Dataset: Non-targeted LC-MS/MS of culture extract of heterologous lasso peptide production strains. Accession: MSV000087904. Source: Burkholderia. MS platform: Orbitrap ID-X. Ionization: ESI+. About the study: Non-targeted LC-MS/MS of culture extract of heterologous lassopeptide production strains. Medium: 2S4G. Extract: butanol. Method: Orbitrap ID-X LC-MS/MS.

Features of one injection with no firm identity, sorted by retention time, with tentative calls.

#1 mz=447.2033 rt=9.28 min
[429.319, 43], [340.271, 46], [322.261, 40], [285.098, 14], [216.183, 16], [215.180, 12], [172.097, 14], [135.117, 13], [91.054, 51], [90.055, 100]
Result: Fragments with one fitting formula: 172.097 C8H14NO3+, 135.117 C10H15+, 91.054 C7H7+, 90.055 C3H8NO2+.

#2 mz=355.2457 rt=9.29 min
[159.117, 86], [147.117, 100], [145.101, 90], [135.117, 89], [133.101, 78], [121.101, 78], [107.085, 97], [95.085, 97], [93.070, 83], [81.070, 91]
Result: Fragments with one fitting formula: 159.117 C12H15+, 147.117 C11H15+, 145.101 C11H13+, 135.117 C10H15+, 133.101 C10H13+, 121.101 C9H13+, 107.085 C8H11+, 95.085 C7H11+, 93.070 C7H9+, 81.070 C6H9+.

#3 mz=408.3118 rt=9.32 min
[373.274, 16] = C24H37O3+ (loss of H2O + NH3), [355.263, 100] = C24H35O2+ (loss of 2 H2O + NH3), [337.252, 12] = C24H33O+ (loss of H9NO3), [213.164, 15] = C16H21+, [195.122, 14], [161.132, 11] = C12H17+, [159.117, 10] = C12H15+, [147.116, 10] = C11H15+, [145.101, 10] = C11H13+, [107.085, 11] = C8H11+
Result: [M+NH4]+ of C24H38O4; a weak lead is 7alpha-hydroxy-3-oxo-5beta-cholan-24-oate, CC(CCC(=O)O)C1CCC2C3C(O)CC4CC(=O)CCC4(C)C3CCC12C or something close to it. Likely class: Steroids and steroid derivatives. Estimated probability 0.66.
Structure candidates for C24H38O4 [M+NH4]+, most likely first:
Apocholic acid, CC(CCC(=O)O)C1CCC2=C3CCC4CC(O)CCC4(C)C3CC(O)C21C: 0.30
7alpha-hydroxy-3-oxo-5beta-cholan-24-oate, CC(CCC(=O)O)C1CCC2C3C(O)CC4CC(=O)CCC4(C)C3CCC12C: 0.12
none of these: 0.58

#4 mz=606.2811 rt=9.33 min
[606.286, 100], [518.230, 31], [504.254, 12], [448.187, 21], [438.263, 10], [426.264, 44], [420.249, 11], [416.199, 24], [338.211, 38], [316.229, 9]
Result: No confident match or formula.

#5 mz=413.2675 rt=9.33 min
[413.266, 100] = C24H38NaO4+ precursor, [252.195, 15], [228.174, 41], [161.132, 8], [133.085, 22], [126.127, 9], [95.085, 10] = C7H11+, [89.059, 56], [73.028, 9] = C3H5O2+, [71.085, 13] = C5H11+
Result: Best ion formula, uncertain: C24H38NaO4+. Estimated probability 0.86.

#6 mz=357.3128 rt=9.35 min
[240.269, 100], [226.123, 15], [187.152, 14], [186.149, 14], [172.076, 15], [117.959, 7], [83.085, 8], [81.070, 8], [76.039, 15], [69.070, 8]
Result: Fragments with one fitting formula: 83.085 C6H11+, 81.070 C6H9+, 76.039 C2H6NO2+, 69.070 C5H9+. Candidate ion formulas, none certain: C20H41N2O3+ 0.11.

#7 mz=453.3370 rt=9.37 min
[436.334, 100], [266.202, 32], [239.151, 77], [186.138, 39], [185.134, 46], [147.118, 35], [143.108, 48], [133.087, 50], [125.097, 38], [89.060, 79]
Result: Composition C30H45O3+; not identified further.

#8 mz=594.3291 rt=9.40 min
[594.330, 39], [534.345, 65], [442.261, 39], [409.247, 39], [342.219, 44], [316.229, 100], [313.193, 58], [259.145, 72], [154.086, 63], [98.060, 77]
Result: Fragments with one fitting formula: 154.086 C8H12NO2+, 98.060 C5H8NO+.
